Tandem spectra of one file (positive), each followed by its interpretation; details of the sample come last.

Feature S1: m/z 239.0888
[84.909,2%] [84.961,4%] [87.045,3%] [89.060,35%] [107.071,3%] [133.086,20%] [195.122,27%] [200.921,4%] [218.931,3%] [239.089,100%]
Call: Tentatively Lactone G (AA-DEG), O=C1CCCCC(=O)OCCOCCO1 (C10H16O5, [M+Na]+). Another ion of the same compound would help confirm this. (p = 0.58). It comes off at 27 s.
Assigned peaks: 87.045: C4H7O2+; 89.060: C4H9O2+; 107.071: C4H11O3+; 133.086: C6H13O3+; 239.089: C10H16NaO5+ precursor

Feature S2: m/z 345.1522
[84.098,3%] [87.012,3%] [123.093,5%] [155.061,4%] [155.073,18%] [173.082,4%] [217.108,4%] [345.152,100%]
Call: Composition C14H26NaO8+; not identified further. Another ion of the same compound would help confirm this. It comes off at 29 s.

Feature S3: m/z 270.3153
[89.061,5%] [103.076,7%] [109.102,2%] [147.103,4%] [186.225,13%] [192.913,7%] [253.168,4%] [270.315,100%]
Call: Tentative composition C18H40N+. It comes off at 29 s.

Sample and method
Source: Homo sapiens
Instrument: Q Exactive
Study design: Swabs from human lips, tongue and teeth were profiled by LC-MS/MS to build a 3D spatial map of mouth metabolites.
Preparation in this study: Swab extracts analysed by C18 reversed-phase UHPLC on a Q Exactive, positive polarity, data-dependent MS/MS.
Method: C18 RP-UHPLC, Q Exactive, positive mode
Material: mouth swab
Dataset: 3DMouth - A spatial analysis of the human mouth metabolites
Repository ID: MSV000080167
